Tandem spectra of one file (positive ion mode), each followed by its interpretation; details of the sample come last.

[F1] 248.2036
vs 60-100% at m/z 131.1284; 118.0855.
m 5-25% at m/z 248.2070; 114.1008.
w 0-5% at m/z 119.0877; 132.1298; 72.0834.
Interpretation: By mass alone: 114.1008 C5H12N3+. Formula: undetermined. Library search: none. Retention 27 s.

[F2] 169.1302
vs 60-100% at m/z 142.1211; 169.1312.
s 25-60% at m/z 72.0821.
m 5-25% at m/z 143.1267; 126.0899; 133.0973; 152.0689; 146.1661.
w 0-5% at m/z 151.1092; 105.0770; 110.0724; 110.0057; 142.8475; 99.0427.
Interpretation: Formula: undetermined. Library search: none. Retention 40 s.

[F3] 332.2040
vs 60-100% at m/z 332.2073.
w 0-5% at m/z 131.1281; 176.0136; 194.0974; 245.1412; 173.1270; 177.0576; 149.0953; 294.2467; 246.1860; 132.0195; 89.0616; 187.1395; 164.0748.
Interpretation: By mass alone: 131.1281 C5H15N4+. Formula: undetermined. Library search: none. Retention 28 s.

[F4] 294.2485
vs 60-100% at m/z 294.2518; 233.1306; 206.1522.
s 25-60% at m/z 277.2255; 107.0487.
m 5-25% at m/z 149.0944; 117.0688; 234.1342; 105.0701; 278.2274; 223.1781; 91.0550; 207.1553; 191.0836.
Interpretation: Formula: undetermined. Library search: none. Retention 42 s.

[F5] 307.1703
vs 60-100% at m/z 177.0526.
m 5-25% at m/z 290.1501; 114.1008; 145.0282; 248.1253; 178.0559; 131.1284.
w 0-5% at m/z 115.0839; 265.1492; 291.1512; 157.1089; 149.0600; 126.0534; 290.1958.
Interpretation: By mass alone: 131.1284 C5H15N4+, 114.1008 C5H12N3+. Formula: undetermined. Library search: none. Retention 38 s.

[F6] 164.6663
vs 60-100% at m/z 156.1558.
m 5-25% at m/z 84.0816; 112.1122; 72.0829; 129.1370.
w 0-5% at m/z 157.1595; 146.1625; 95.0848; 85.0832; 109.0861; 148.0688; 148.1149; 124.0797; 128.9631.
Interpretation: Formula: undetermined. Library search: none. Retention 38 s.

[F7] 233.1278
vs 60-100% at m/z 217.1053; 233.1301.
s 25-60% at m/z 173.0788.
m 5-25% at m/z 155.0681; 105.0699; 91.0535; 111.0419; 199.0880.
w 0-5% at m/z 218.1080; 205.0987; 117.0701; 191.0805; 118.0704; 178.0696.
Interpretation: Tentative composition C13H17N2O2+. Some main peaks are unassigned, so the spectrum may be mixed. Retention 35 s.

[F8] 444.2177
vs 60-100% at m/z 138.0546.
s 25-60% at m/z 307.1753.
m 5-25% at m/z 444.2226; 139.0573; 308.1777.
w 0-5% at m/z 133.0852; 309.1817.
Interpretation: Ranked ion formulas (unconfirmed): C25H34NO4S+ (100% of fragment height). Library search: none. Retention 24 s.

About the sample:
Source: Euphorbia lathyris
Instrument: Maxis II q-TOF
Preparation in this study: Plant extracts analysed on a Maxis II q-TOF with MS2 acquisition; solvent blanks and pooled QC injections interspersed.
Study design: Untargeted LC-MS/MS profiling of various Euphorbia species and plant parts (stems, trunks, pools) with QC and solvent blank runs. The design compares species, with no intervention.
Material: stem
Data set: Various plant parts
Tags: Euphorbia, LC-MS
